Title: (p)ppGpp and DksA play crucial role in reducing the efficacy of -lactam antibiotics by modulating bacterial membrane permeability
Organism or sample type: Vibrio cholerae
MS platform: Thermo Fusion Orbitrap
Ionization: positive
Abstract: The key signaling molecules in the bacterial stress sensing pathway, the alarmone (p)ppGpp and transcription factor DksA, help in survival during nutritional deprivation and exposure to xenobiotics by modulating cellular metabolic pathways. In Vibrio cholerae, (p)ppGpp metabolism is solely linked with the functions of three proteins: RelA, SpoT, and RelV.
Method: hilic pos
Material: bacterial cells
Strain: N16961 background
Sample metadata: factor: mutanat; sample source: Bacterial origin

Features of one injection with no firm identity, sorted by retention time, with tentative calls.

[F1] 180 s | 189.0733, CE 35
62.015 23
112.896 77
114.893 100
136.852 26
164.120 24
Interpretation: Tentative composition C6H14NaO5+. This ion alone may not settle the call. Some main peaks are unassigned, so the spectrum may be mixed.

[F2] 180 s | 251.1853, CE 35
57.034 21 C3H5O+
59.050 100 C3H7O+
66.890 4
117.091 8 C6H13O2+
126.978 5
194.971 4
Interpretation: Tentatively Tetrapropylene glycol, CC(O)COC(C)COC(C)COC(C)CO or a related isomer (C12H26O5, [M+H]+). Likely class: Organooxygen compounds. Confidence 0.51.
Possible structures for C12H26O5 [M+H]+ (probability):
- 0.38 Tetrapropylene glycol, CC(O)COC(C)COC(C)COC(C)CO
- 0.07 CC(O)COCC(C)OC(C)COCC(C)O
- 0.06 1-[2-[2-(2-hydroxypropoxy)propoxy]propoxy]propan-2-ol, CC(O)COCC(C)OCC(C)OCC(C)O
- 0.04 3-[3-[3-(3-hydroxypropoxy)propoxy]propoxy]propan-1-ol, OCCCOCCCOCCCOCCCO
- 0.45 something else

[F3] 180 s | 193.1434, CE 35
59.050 100 C3H7O+
94.007 4
138.180 5
154.050 5
172.081 5
178.896 4
Interpretation: Tentative composition C9H21O4+. Confidence 0.90.

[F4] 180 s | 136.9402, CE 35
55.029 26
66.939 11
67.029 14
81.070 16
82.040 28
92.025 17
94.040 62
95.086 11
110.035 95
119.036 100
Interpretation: No formula scored well. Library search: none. The spectrum may be mixed.

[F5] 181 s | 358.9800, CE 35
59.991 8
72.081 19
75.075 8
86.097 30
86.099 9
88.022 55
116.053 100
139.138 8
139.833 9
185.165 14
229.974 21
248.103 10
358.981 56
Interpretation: Reads as aluminium adduct ion (AlC15H8O7S+). Confidence 0.62.

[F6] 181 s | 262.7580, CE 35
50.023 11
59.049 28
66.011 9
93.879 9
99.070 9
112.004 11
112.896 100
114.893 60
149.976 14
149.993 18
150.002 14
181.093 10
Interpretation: Reads as inorganic or metal-containing ion. A better scan would help confirm this. Confidence 0.78. The spectrum may be mixed.

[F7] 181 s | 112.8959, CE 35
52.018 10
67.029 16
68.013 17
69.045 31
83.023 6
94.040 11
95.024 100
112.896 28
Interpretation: No formula scored well. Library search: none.

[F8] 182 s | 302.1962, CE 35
57.070 3 C4H9+
58.065 2
59.049 1
62.060 2
67.055 1
81.070 6 C6H9+
83.086 2
84.081 8 C5H10N+ tetrahydropyridinium (piperidine type)
85.065 13 C5H9O+
86.097 2
99.044 7 C5H7O2+
101.024 4 C4H5O3+ from *C(=O)CCC(=O)O
102.092 7 C5H12NO+
123.117 3 C9H15+
143.119 1
145.050 36 C6H9O4+ from *CCOC(=O)CCC(=O)O
162.077 16 C6H12NO4+
202.108 69 C9H16NO4+
246.135 1
262.790 1
302.197 100 C15H28NO5+ precursor
Interpretation: [M+H]+ of C15H27NO5, probably CC1(C)CC(O)CC(C)(C)N1CCOC(=O)CCC(=O)O. Confidence 0.72.
Possible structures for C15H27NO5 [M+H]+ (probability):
- 0.72 CC1(C)CC(O)CC(C)(C)N1CCOC(=O)CCC(=O)O
- 0.28 something else

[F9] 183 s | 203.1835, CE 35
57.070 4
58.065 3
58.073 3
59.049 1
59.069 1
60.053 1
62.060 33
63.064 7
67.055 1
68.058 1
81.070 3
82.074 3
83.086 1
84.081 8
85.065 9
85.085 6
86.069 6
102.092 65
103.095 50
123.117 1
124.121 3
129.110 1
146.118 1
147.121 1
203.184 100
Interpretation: Composition C11H24NO2+; not identified further. Likely class: Piperidines. The selected precursor is its M+1 isotope peak. Confidence 0.98.

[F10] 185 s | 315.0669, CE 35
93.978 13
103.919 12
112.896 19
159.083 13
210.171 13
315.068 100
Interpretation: Reads as inorganic or metal-containing ion. Confidence 0.65.

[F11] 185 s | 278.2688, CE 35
57.070 38 C4H9+
59.049 100 C3H7O+
65.961 4
71.086 37 C5H11+
75.992 4
81.034 5
85.102 25 C6H13+
96.045 5
98.060 5
103.076 79 C5H11O2+
121.086 15 C5H13O3+
138.056 28
139.059 11
140.060 7
146.128 5
149.024 7
166.074 4
167.138 4
219.057 12
Interpretation: Tentatively 1-[2-(2-methoxyethoxy)ethoxy]decane, CCCCCCCCCCOCCOCCOC or a related isomer (C15H32O3, [M+NH4]+). Confidence 0.63.
Possible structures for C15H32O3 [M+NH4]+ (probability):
- 0.63 1-[2-(2-methoxyethoxy)ethoxy]decane, CCCCCCCCCCOCCOCCOC
- 0.37 something else

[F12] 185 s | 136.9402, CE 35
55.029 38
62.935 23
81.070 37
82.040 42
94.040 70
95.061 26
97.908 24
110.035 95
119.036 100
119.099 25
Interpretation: No formula scored well. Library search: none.

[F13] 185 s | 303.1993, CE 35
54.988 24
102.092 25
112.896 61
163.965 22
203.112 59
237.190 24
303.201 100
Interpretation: Composition C15H28NO5+; not identified further. The selected precursor is its M+1 isotope peak.

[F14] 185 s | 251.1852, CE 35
57.034 16 C3H5O+
59.050 100 C3H7O+
87.939 6
117.091 10 C6H13O2+
Interpretation: Tentatively Tetrapropylene glycol, CC(O)COC(C)COC(C)COC(C)CO or a related isomer (C12H26O5, [M+H]+). Likely class: Organooxygen compounds. Confidence 0.51.
Possible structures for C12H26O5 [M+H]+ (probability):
- 0.39 Tetrapropylene glycol, CC(O)COC(C)COC(C)COC(C)CO
- 0.07 CC(O)COCC(C)OC(C)COCC(C)O
- 0.06 1-[2-[2-(2-hydroxypropoxy)propoxy]propoxy]propan-2-ol, CC(O)COCC(C)OCC(C)OCC(C)O
- 0.04 3-[3-[3-(3-hydroxypropoxy)propoxy]propoxy]propan-1-ol, OCCCOCCCOCCCOCCCO
- 0.44 something else

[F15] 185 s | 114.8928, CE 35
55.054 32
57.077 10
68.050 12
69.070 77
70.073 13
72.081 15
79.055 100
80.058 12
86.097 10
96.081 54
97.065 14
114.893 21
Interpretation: No formula scored well. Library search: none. The spectrum may be mixed.

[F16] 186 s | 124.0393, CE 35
53.039 7 C4H5+ loss of C2HNO2
78.034 16 C5H4N+ loss of CH2O2
80.050 47 C5H6N+ loss of CO2
96.045 23 C5H6NO+ loss of CO
124.040 100 C6H6NO2+ precursor
Interpretation: [M+H]+ of C6H5NO2; best candidate, uncertain: nicotinic acid, O=C(O)c1cccnc1. Likely class: Pyridines and derivatives. Confidence 0.60.
Possible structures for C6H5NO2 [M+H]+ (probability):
- 0.60 nicotinic acid, O=C(O)c1cccnc1
- 0.18 Isonicotinic acid, O=C(O)c1ccncc1
- 0.22 something else

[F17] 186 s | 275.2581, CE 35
57.034 2
57.070 41 C4H9+
59.050 100 C3H7O+
69.034 2
69.070 4
71.086 37 C5H11+
71.922 1
77.951 1
81.034 3
84.045 5
85.102 32 C6H13+
96.045 12
97.029 2
98.061 7
109.029 4
117.091 3
121.873 1
126.055 12
135.102 2
138.056 71
143.057 2
144.066 13
145.899 1
168.066 9
177.148 1
186.077 7
Interpretation: Ion C16H35O3+, likely [M+H]+ of C16H34O3; structure open. Confidence 0.72.
Possible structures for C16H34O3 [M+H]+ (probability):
- 0.34 1-(1-decoxypropan-2-yloxy)propan-2-ol, CCCCCCCCCCOCC(C)OCC(C)O
- 0.06 2-(2-decoxypropoxy)propan-1-ol, CCCCCCCCCCOC(C)COC(C)CO
- 0.60 something else

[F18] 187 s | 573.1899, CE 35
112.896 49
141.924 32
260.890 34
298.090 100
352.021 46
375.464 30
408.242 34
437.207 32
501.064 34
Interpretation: Tentative composition C22H34N2NaO14+. This ion alone may not settle the call. Some main peaks are unassigned, so the spectrum may be mixed.

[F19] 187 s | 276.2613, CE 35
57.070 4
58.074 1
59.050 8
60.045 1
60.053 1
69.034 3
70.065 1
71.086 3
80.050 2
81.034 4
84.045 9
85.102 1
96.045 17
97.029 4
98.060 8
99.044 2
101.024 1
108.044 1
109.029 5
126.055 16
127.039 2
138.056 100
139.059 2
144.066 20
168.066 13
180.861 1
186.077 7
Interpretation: Tentative composition C16H35O3+. The selected precursor is its M+1 isotope peak. The spectrum may be mixed.
